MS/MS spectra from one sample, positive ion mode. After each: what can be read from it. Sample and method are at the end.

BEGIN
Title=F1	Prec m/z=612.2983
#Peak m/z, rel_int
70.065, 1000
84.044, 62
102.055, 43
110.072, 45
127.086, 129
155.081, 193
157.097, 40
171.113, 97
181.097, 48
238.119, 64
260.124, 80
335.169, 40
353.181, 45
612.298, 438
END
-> Likely formula C26H41N7O10 ([M+H]+, ion C26H42N7O10+). Confidence 0.82. RT = 2.9 min.
Annotated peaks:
- 612.298: precursor
- 260.124: C10H18N3O5+
- 238.119: C11H16N3O3+
- 181.097: C9H13N2O2+
- 171.113: C8H15N2O2+
- 155.081: C7H11N2O2+
- 127.086: C6H11N2O+
- 110.072: C5H8N3+
- 102.055: C4H8NO2+
- 84.044: C4H6NO+
- 70.065: C4H8N+

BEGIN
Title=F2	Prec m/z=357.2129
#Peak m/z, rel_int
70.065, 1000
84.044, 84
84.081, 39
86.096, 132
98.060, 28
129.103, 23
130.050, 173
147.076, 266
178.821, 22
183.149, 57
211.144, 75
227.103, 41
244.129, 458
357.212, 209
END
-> Tentatively Ile-Pro-Gln, CCC(C)C(N)C(=O)N1CCCC1C(=O)NC(CCC(N)=O)C(=O)O or a related isomer (C16H28N4O5, [M+H]+). Confidence 0.53. RT = 2.9 min.
Ranked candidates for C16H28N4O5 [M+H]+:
- Leu-Pro-Gln, CC(C)CC(N)C(=O)N1CCCC1C(=O)NC(CCC(N)=O)C(=O)O (0.24)
- Ile-Pro-Gln, CCC(C)C(N)C(=O)N1CCCC1C(=O)NC(CCC(N)=O)C(=O)O (0.15)
- none of these (0.61)
Annotated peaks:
- 357.212: precursor
- 244.129: C10H18N3O4+
- 227.103: C10H15N2O4+
- 211.144: C11H19N2O2+
- 183.149: C10H19N2O+
- 147.076: C5H11N2O3+
- 130.050: C5H8NO3+
- 86.096: C5H12N+
- 84.044: C4H6NO+
- 70.065: C4H8N+

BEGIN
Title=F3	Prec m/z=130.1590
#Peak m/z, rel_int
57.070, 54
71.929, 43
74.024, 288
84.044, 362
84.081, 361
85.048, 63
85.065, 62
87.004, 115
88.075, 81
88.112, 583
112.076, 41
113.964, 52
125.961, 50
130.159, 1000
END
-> Best ion formula, uncertain: C8H20N+. RT = 3.0 min

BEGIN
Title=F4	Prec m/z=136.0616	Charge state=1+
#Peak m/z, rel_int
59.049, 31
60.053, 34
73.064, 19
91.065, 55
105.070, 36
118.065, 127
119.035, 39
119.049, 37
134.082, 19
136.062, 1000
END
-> Best ion formula, uncertain: C5H6N5+. RT = 3.1 min

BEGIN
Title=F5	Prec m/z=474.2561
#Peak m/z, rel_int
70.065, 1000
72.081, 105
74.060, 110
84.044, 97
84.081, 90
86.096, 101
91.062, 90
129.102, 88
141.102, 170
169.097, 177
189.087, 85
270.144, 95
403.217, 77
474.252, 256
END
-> Best ion formula, uncertain: C20H36N5O8+. A better scan would help confirm this. Confidence 0.66. RT = 3.2 min.
Annotated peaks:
- 474.252: precursor
- 403.217: C17H31N4O7+
- 270.144: C12H20N3O4+
- 189.087: C7H13N2O4+
- 169.097: C8H13N2O2+
- 141.102: C7H13N2O+
- 129.102: C6H13N2O+
- 86.096: C5H12N+
- 84.081: C5H10N+
- 84.044: C4H6NO+
- 74.060: C3H8NO+
- 72.081: C4H10N+
- 70.065: C4H8N+

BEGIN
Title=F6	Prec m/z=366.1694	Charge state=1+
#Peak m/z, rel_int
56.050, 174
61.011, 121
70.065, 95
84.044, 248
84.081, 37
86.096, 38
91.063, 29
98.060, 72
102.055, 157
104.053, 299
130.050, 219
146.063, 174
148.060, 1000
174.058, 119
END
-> Tentative formulas, best first: C22H24NO4+ (score 0.87, explains 63%). Assuming C22H24NO4+: peaks explained: 148.060 C5H10NO4+, 130.050 C5H8NO3+, 102.055 C4H8NO2+, 98.060 C5H8NO+, 84.044 C4H6NO+, 70.065 C4H8N+, 56.050 C3H6N+. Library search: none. RT = 3.2 min

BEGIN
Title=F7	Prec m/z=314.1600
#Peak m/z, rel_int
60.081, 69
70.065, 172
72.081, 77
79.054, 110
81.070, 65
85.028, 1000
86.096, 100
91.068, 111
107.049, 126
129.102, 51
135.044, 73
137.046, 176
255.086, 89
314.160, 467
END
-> Likely formula C15H23NO6 ([M+H]+, ion C15H24NO6+). A better scan would help confirm this. Confidence 0.80. RT = 3.2 min.
Annotated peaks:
- 314.160: precursor
- 255.086: C12H15O6+
- 135.044: C8H7O2+
- 107.049: C7H7O+
- 86.096: C5H12N+
- 85.028: C4H5O2+
- 81.070: C6H9+
- 79.054: C6H7+
- 72.081: C4H10N+
- 70.065: C4H8N+
- 60.081: C3H10N+

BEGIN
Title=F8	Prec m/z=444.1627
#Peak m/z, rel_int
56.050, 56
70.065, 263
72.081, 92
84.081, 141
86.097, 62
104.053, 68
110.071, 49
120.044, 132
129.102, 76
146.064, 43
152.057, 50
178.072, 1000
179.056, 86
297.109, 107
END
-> [M+H]+ of C19H21N7O6; best candidate, uncertain: Dihydrofolic acid, Nc1nc(=O)c2c([nH]1)NCC(CNc1ccc(C(=O)NC(CCC(=O)O)C(=O)O)cc1)=N2. Confidence 0.70. RT = 3.2 min.
Ranked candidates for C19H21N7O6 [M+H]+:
- Dihydrofolic acid, Nc1nc(=O)c2c([nH]1)NCC(CNc1ccc(C(=O)NC(CCC(=O)O)C(=O)O)cc1)=N2 (0.70)
- none of these (0.30)
Annotated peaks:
- 297.109: C14H13N6O2+
- 179.056: C7H7N4O2+
- 178.072: C7H8N5O+
- 152.057: C5H6N5O+
- 129.102: C6H13N2O+
- 120.044: C7H6NO+
- 110.071: C5H8N3+
- 86.097: C5H12N+
- 84.081: C5H10N+
- 72.081: C4H10N+
- 70.065: C4H8N+
- 56.050: C3H6N+

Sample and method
Organism: Mus musculus
Acquired on: Q Exactive
Study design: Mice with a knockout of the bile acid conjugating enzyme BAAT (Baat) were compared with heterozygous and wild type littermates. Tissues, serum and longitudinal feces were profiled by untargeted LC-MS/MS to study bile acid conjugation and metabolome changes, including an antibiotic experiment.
Extract: 70% methanol
Material: liver
Genotype: wild type
Study: BAAT knockout mouse metabolome
